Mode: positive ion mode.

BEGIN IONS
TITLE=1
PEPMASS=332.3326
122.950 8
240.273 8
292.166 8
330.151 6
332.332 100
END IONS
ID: Tentative composition C23H42N+. tR 803 s.

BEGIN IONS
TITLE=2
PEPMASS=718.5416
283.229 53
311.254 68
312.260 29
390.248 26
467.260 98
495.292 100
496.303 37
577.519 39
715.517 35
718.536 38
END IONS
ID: Likely the lipid PE 34:1 (C39H76NO8P, [M+H]+). Confidence 0.74. tR 725 s.
Peak assignments: 283.229: C17H31O3+; 496.303: C23H47NO8P+; 577.519: C37H69O4+; 718.536: precursor

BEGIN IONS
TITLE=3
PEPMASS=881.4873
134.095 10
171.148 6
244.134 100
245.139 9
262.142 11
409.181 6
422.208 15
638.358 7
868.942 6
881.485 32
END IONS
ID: [M+H]+ of C46H68N6O9S; a weak lead is Carriebowmide, CCCC1NC(=O)C(C)NC(=O)C(CC(C)C)N(C)C(=O)C(Cc2ccccc2)NC(=O)C(CC[S+](C)[O-])NC(=O)C(Cc2ccccc2)N(C)C(=O)C(C(C)C)OC(=O)C1C or something close to it. Confidence 0.51. tR 379 s.
Candidates for C46H68N6O9S [M+H]+, with the chance of each: Carriebowmide, CCCC1NC(=O)C(C)NC(=O)C(CC(C)C)N(C)C(=O)C(Cc2ccccc2)NC(=O)C(CC[S+](C)[O-])NC(=O)C(Cc2ccccc2)N(C)C(=O)C(C(C)C)OC(=O)C1C 0.41; other 0.59
Peak assignments: 134.095: C9H12N+; 881.485: precursor

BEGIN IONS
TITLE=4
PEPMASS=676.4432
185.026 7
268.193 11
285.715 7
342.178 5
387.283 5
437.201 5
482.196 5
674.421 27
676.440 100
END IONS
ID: Tentative composition C37H59N5NaO5+. This ion alone may not settle the call. tR 309 s.

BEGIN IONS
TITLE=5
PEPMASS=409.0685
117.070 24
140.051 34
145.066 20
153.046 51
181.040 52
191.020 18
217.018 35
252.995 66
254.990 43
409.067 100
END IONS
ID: C17H24Cl3N2OS+; most likely C17H23Cl3N2OS as [M+H]+. No structure assigned. Confidence 0.76. tR 387 s.
Candidates for C17H23Cl3N2OS [M+H]+, with the chance of each: Herbamide B, CC(=CC=CCC(C)C(Cl)(Cl)Cl)C(=O)NC(c1nccs1)C(C)C 0.21; other 0.79
Peak assignments: 117.070: C9H9+; 409.067: precursor

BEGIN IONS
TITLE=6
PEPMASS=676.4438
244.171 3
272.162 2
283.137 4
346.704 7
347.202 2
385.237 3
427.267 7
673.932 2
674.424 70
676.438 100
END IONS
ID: Ion formula C37H59N5NaO5+; adduct and structure open. This ion alone may not settle the call. tR 362 s.

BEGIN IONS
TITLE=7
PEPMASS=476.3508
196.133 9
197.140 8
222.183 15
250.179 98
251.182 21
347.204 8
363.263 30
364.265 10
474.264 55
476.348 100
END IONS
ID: C27H46N3O4+; most likely C27H45N3O4 as [M+H]+. No structure assigned. Confidence 0.84. tR 395 s.
Candidates for C27H45N3O4 [M+H]+, with the chance of each: C#CCCCCC(C)C(=O)N(C)C(C(=O)N(C)C(C(=O)N1CCCC1C(C)=O)C(C)C)C(C)C (in silico) 0.21; other 0.79
Peak assignments: 196.133: C11H18NO2+; 250.179: C15H24NO2+; 363.263: C21H35N2O3+; 476.348: precursor

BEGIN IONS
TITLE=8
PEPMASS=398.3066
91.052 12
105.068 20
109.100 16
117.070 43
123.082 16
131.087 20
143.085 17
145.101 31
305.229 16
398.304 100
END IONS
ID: Tentative composition C26H40NO2+. Confidence 0.56. tR 519 s.
Peak assignments: 105.068: C8H9+; 109.100: C8H13+; 117.070: C9H9+; 123.082: C8H11O+; 131.087: C10H11+; 143.085: C11H11+; 145.101: C11H13+; 305.229: C23H29+; 398.304: precursor

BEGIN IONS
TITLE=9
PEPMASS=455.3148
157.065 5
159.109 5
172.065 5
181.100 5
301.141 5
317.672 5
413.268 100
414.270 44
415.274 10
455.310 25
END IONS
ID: Tentative composition C27H44NaO4+. Confidence 0.58. tR 681 s.
Candidates for C27H44O4 [M+Na]+, with the chance of each: 1-O-hexadecyl 2-O-propan-2-yl benzene-1,2-dicarboxylate, CCCCCCCCCCCCCCCCOC(=O)c1ccccc1C(=O)OC(C)C 0.29; other 0.71
Peak assignments: 157.065: C11H9O+; 301.141: C16H22NaO4+; 413.268: C24H38NaO4+; 455.310: precursor

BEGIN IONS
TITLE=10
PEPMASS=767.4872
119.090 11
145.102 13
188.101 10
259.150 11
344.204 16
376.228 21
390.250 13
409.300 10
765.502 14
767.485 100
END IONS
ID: Tentative composition C42H72O10P+. Confidence 0.56. tR 657 s.
Peak assignments: 145.102: C11H13+; 259.150: C20H19+; 767.485: precursor

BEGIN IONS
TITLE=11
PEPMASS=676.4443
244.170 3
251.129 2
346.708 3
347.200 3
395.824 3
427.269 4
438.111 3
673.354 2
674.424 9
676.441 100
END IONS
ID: Tentative composition C37H59N5NaO5+. This ion alone may not settle the call. tR 340 s.

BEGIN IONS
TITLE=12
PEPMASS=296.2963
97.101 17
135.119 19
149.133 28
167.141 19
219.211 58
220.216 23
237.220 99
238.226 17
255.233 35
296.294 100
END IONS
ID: Tentative composition C19H38NO+. Confidence 0.81. tR 558 s.
Peak assignments: 97.101: C7H13+; 135.119: C10H15+; 149.133: C11H17+; 219.211: C16H27+; 237.220: C16H29O+; 296.294: precursor

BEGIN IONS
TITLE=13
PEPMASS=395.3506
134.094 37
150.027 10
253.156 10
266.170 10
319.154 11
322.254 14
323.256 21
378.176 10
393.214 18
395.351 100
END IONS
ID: Tentative composition C28H44N+. What was isolated is the M+1 isotope of that ion. tR 745 s.

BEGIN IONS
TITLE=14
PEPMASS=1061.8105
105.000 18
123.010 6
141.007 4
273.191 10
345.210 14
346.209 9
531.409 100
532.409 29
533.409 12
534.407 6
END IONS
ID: Tentative composition C60H117O10S2+. Much of the strong signal is not assigned to this ion. tR 761 s.

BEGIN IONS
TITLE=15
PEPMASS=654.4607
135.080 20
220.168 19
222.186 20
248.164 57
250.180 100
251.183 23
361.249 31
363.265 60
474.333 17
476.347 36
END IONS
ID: C37H60N5O5+; most likely C37H59N5O5 as [M+H]+. No structure assigned. Confidence 0.75. tR 362 s.
Candidates, with the chance of each: dragonamide A, C#CCCCCC(C)C(=O)N(C)C(C(=O)N(C)C(C(=O)N(C)C(C(=O)N(C)C(Cc1ccccc1)C(N)=O)C(C)C)C(C)C)C(C)C as [M+H]+ 0.18; C#CCCCC=C(C)C(=O)N(C)C(C(=O)N(C)C(C(=O)N(C)C(C(=O)N(C)C(C=O)Cc1ccccc1)C(C)C)C(C)C)C(C)C as [M+NH4]+ (in silico) 0.05; other 0.77
Peak assignments: 135.080: C9H11O+; 222.186: C14H24NO+; 248.164: C15H22NO2+; 250.180: C15H24NO2+

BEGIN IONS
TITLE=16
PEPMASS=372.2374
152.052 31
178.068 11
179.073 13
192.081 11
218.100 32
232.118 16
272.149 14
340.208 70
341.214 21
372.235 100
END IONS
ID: C23H34NOS+; most likely C23H33NOS as [M+H]+. No structure assigned. Likely class: Azoles. Confidence 0.77. tR 619 s.
Candidates for C23H33NOS [M+H]+, with the chance of each: C=CCC(CCC(C)=CC=CCCC=Cc1csc(C2CC2C)n1)OC 0.44; C=CCC(CCC(C)=CC=CCCC=Cc1nc(C2CC2C)cs1)OC 0.10; other 0.46
Peak assignments: 152.052: C8H10NS+; 178.068: C10H12NS+; 192.081: C14H10N+; 218.100: C13H16NS+; 232.118: C14H18NS+; 272.149: C17H22NS+; 340.208: C22H30NS+; 372.235: precursor

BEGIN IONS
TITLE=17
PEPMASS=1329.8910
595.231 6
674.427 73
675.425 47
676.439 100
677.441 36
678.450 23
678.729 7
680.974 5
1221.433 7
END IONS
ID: Tentative composition C74H118N10NaO10+. This ion alone may not settle the call. Much of the strong signal is not assigned to this ion. tR 367 s.

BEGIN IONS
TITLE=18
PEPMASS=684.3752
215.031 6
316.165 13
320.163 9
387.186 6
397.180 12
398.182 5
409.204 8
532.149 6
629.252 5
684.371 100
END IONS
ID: Tentative composition C37H51N5NaO6+. Confidence 0.63. tR 264 s.
Candidates for C37H51N5O6 [M+Na]+, with the chance of each: Dragomabin, C#CCCCCC(C)C(=O)N(C)C(Cc1ccccc1)C(=O)NC(C)C(=O)N(C)C(C)C(=O)N(C)C(Cc1ccc(OC)cc1)C(N)=O 0.49; other 0.51

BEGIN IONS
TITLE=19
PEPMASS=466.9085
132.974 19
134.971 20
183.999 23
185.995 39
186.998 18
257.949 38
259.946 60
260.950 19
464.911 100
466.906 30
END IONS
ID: Likely inorganic or metal-containing ion. Confidence 0.80. tR 415 s.

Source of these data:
Sample origin: Cyanobacteria
Acquired on: maXis
Preparation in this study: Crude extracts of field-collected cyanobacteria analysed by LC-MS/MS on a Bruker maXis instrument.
Method: maXis LC-MS/MS
Material: field-collected marine cyanobacteria crude extract
Data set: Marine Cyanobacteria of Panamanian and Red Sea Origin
Tags: cyanobacteria
Accession: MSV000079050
